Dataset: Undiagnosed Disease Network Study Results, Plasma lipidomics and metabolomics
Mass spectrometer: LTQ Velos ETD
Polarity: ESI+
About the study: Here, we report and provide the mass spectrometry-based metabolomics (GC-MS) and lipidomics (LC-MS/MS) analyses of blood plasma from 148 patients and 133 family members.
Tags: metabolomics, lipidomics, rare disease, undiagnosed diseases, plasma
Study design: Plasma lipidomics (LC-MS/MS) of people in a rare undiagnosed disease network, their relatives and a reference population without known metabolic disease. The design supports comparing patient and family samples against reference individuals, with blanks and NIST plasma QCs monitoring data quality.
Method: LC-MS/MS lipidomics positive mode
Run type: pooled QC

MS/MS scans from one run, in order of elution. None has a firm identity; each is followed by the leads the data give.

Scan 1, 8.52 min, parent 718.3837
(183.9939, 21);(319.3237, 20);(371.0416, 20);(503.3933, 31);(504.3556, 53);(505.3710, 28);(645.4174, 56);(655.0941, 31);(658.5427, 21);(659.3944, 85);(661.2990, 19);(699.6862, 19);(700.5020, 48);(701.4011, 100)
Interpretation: Ion formula probably C35H62NO10P2+. This ion alone may not settle the call.

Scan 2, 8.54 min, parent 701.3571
(189.0314, 14) (C7H10O4P+);(241.0629, 22) (C11H14O4P+);(245.0941, 37) (C11H18O4P+);(301.1568, 3);(401.2091, 100) (C20H34O6P+)
Interpretation: Ion formula probably C35H59O10P2+. (p = 0.75)

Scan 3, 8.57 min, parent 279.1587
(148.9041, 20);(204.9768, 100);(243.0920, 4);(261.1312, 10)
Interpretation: The ion is C16H23O4+. A better scan would help confirm this. Much of the strong signal is not assigned to this ion.

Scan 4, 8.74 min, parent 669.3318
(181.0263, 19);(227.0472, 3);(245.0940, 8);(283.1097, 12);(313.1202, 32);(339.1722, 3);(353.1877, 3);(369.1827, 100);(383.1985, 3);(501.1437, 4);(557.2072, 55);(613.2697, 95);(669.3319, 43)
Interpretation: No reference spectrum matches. Ranked ion formulas (unconfirmed): C41H46N2NaO5+ 0.10. Neutral losses: C4H8 to 613.2697.

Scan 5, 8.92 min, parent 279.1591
(95.0854, 14) (C7H11+);(109.1011, 10) (C8H13+);(121.1018, 3);(123.1171, 7) (C9H15+);(137.1327, 7) (C10H17+);(149.0236, 100) (C8H5O3+);(173.1331, 4);(181.1229, 3);(195.1394, 3);(209.1546, 3);(243.2107, 3);(261.2216, 5)
Interpretation: Ion C16H23O4+, likely [M+H]+ of C16H22O4; structure open. (p = 0.95).
Ranked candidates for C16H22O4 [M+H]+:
  Dibutyl phthalate, CCCCOC(=O)c1ccccc1C(=O)OCCCC, p=0.30
  Diisobutyl phthalate, CC(C)COC(=O)c1ccccc1C(=O)OCC(C)C, p=0.07
  MEHP, CCCCC(CC)COC(=O)c1ccccc1C(=O)O, p=0.05
  other, p=0.58

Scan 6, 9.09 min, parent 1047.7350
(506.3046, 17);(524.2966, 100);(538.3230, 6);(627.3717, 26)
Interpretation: Ion formula probably C52H109N2O14P2+. A better scan would help confirm this. Much of the strong signal is not assigned to this ion.

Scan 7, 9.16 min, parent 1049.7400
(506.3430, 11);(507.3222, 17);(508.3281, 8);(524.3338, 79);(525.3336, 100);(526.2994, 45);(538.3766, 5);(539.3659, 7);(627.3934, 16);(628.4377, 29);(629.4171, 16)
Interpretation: Ion formula probably C52H109N2O14P2+. What was isolated is the M+2 isotope of that ion.

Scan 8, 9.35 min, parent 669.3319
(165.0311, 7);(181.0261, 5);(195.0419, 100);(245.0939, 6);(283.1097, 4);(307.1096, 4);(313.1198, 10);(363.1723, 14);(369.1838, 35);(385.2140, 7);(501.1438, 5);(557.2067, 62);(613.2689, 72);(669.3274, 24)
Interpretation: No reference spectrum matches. Ranked ion formulas (unconfirmed): C41H46N2NaO5+ 0.14. Neutral losses: C4H8 to 613.2689.

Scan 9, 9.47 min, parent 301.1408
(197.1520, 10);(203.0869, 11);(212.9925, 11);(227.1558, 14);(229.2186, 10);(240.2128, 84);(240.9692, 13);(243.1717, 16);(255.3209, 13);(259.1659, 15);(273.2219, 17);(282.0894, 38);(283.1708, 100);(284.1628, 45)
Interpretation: The ion is C16H22NaO4+. This ion alone may not settle the call. Much of the strong signal is not assigned to this ion.

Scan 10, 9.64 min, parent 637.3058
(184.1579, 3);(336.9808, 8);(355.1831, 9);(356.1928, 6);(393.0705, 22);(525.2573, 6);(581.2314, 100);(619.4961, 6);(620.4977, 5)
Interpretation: Ion formula probably C33H51O8P2+. A better scan would help confirm this.

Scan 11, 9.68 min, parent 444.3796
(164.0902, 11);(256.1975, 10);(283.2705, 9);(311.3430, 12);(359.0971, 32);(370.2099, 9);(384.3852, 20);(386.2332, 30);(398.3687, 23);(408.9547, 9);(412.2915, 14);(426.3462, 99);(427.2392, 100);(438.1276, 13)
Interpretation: Likely siloxane background ion. A better scan would help confirm this. (p = 0.93)

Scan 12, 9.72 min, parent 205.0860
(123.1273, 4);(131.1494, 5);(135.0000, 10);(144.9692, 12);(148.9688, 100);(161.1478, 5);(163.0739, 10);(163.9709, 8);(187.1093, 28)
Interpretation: Ion formula probably C12H13O3+. A better scan would help confirm this. Much of the strong signal is not assigned to this ion.

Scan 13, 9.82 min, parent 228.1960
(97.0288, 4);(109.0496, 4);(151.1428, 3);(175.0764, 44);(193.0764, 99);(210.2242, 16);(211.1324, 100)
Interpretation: Ion formula probably C13H26NO2+. A better scan would help confirm this. Much of the strong signal is not assigned to this ion.

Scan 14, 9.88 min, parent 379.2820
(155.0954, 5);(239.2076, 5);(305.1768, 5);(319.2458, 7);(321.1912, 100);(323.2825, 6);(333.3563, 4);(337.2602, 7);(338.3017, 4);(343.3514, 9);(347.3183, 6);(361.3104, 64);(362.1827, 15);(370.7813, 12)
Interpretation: The ion is C21H40NaO4+. This ion alone may not settle the call. Much of the strong signal is not assigned to this ion.

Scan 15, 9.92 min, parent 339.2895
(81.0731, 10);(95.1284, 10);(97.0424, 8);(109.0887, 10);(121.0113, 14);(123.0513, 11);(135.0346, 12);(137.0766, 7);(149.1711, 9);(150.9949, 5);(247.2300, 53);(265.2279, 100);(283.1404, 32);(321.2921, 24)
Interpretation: Ion formula probably C21H39O3+. A better scan would help confirm this. Much of the strong signal is not assigned to this ion.

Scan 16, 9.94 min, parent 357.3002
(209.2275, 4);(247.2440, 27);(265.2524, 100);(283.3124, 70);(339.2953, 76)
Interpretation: Ion C21H41O4+, likely [M+H]+ of C21H40O4; structure open. Much of the strong signal is not assigned to this ion.

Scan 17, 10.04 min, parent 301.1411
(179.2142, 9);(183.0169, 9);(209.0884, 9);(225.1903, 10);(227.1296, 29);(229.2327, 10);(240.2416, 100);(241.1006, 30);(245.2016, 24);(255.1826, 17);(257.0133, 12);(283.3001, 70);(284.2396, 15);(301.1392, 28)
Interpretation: Ion formula probably C16H22NaO4+. A better scan would help confirm this. Much of the strong signal is not assigned to this ion.

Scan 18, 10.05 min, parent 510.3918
(104.1069, 100) (C5H14NO+);(124.9999, 4) (C2H6O4P+);(184.0735, 23) (C5H15NO4P+);(510.3916, 68) (C26H57NO6P+ (precursor))
Interpretation: Likely the lipid LPC O-18:0 (C26H56NO6P, [M+H]+). (p = 0.76)

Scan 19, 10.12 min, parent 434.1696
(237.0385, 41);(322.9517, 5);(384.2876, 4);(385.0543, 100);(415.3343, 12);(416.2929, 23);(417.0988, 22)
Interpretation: Ion formula probably C22H26F2N3O2S+. A better scan would help confirm this. Much of the strong signal is not assigned to this ion.

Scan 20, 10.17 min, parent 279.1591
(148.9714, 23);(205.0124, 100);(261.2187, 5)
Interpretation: Ion formula probably C16H23O4+. Much of the strong signal is not assigned to this ion.

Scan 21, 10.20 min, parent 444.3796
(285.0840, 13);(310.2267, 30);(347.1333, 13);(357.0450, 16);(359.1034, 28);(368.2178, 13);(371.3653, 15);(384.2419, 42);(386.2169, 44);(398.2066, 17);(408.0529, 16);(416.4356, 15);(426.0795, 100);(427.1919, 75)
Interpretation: Likely siloxane background ion. A better scan would help confirm this. (p = 0.93)

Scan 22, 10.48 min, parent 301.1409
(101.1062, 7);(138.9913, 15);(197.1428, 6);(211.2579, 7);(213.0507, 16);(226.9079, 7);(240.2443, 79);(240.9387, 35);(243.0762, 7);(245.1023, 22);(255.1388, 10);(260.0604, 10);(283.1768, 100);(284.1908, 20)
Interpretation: The ion is C16H22NaO4+. This ion alone may not settle the call. Much of the strong signal is not assigned to this ion.

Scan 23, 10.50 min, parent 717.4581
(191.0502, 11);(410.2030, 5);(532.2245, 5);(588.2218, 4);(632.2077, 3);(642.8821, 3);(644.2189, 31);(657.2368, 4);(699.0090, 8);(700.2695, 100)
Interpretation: Ion formula probably C42H61N4O6+. A better scan would help confirm this. Much of the strong signal is not assigned to this ion.

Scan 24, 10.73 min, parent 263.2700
(104.9922, 34);(132.1383, 100) (C7H18NO+);(245.2265, 5)
Interpretation: Ion formula probably C14H35N2O2+. A better scan would help confirm this. (p = 0.71)

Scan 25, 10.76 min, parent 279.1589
(95.0855, 4);(149.0233, 100) (C8H5O3+)
Interpretation: [M+H]+ of C16H22O4; a weak lead is Dibutyl phthalate, CCCCOC(=O)c1ccccc1C(=O)OCCCC or something close to it. (p = 0.52).
Ranked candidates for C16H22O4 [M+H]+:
  Dibutyl phthalate, CCCCOC(=O)c1ccccc1C(=O)OCCCC, p=0.52
  Diisobutyl phthalate, CC(C)COC(=O)c1ccccc1C(=O)OCC(C)C, p=0.07
  MEHP, CCCCC(CC)COC(=O)c1ccccc1C(=O)O, p=0.05
  other, p=0.36

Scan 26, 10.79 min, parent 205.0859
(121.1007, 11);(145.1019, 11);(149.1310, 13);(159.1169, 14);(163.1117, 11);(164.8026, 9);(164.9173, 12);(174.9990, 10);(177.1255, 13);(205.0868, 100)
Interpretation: Ion formula probably C12H13O3+. A better scan would help confirm this.

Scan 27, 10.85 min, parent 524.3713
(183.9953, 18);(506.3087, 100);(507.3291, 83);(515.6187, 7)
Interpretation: Ion formula probably C26H55NO7P+.

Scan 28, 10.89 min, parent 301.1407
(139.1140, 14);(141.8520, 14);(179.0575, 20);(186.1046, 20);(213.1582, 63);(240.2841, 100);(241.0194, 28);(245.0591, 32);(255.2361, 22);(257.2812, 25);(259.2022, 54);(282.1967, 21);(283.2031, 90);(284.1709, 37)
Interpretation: Ion formula probably C16H22NaO4+. Much of the strong signal is not assigned to this ion.

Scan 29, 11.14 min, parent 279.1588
(95.0851, 5) (C7H11+);(109.1011, 3);(123.1165, 3);(149.0235, 100) (C8H5O3+)
Interpretation: [M+H]+ of C16H22O4; a weak lead is Dibutyl phthalate, CCCCOC(=O)c1ccccc1C(=O)OCCCC or something close to it. (p = 0.52).
Ranked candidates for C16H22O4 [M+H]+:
  Dibutyl phthalate, CCCCOC(=O)c1ccccc1C(=O)OCCCC, p=0.52
  Diisobutyl phthalate, CC(C)COC(=O)c1ccccc1C(=O)OCC(C)C, p=0.07
  MEHP, CCCCC(CC)COC(=O)c1ccccc1C(=O)O, p=0.05
  other, p=0.36
